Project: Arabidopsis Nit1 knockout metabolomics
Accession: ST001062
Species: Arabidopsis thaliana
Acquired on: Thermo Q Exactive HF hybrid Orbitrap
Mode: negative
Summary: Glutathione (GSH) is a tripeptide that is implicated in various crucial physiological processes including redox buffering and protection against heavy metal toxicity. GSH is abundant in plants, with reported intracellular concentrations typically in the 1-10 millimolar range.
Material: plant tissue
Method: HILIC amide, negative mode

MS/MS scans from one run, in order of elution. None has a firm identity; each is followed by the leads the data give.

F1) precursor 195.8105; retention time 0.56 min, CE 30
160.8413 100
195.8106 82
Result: Likely inorganic or metal-containing ion. This scan alone may not settle the call. (p = 0.78)

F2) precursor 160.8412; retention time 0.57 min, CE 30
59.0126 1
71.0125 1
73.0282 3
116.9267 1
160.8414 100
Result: Likely inorganic or metal-containing ion. This scan alone may not settle the call. (p = 0.76)

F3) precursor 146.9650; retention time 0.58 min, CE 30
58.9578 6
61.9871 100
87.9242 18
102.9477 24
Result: Likely inorganic or metal-containing ion. This scan alone may not settle the call. (p = 0.69)

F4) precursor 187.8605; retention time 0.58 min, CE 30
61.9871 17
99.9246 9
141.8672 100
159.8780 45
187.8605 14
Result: Likely inorganic or metal-containing ion. (p = 0.80)

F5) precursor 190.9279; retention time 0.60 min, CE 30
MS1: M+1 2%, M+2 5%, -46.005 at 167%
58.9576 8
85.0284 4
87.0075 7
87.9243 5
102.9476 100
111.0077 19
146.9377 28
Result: Likely inorganic or metal-containing ion. (p = 0.80)

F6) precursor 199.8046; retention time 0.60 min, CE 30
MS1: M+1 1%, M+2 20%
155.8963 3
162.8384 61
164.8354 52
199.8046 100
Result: Likely inorganic or metal-containing ion. This scan alone may not settle the call. (p = 0.78)

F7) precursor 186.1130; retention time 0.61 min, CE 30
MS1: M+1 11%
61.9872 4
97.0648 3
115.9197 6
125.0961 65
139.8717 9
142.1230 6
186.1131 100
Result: Tentatively 9-amino-9-oxononanoic acid, NC(=O)CCCCCCCC(=O)O (C9H17NO3, [M-H]-). (p = 0.59).
Ranked candidates for C9H17NO3 [M-H]-: 9-amino-9-oxononanoic acid, NC(=O)CCCCCCCC(=O)O (59%) | 3-(2-amino-2-oxoethyl)-5-methylhexanoic acid, CC(C)CC(CC(N)=O)CC(=O)O (4%) | none of these (37%)

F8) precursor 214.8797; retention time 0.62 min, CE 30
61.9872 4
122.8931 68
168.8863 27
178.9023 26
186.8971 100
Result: Likely inorganic or metal-containing ion. (p = 0.80)

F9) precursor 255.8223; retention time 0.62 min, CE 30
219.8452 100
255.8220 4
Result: Likely inorganic or metal-containing ion. This scan alone may not settle the call. (p = 0.78)

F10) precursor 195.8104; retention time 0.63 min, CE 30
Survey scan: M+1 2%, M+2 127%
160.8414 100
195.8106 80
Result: Likely inorganic or metal-containing ion. (p = 0.80)

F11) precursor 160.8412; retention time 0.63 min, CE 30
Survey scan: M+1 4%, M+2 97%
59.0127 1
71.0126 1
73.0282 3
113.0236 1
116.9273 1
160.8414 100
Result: Likely inorganic or metal-containing ion. This scan alone may not settle the call. (p = 0.76)

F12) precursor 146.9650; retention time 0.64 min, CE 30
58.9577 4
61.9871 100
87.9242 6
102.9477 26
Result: Likely inorganic or metal-containing ion. This scan alone may not settle the call. (p = 0.69)

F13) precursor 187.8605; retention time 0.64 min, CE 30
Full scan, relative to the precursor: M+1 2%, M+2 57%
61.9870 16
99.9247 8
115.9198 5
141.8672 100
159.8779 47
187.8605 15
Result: Likely inorganic or metal-containing ion. (p = 0.80)

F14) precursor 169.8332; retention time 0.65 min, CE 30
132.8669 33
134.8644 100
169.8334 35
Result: Likely inorganic or metal-containing ion. This scan alone may not settle the call. (p = 0.77)

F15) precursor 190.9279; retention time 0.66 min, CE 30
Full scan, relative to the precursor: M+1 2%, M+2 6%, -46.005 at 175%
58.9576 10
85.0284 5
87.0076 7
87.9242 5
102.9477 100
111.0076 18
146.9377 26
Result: Likely inorganic or metal-containing ion. (p = 0.80)
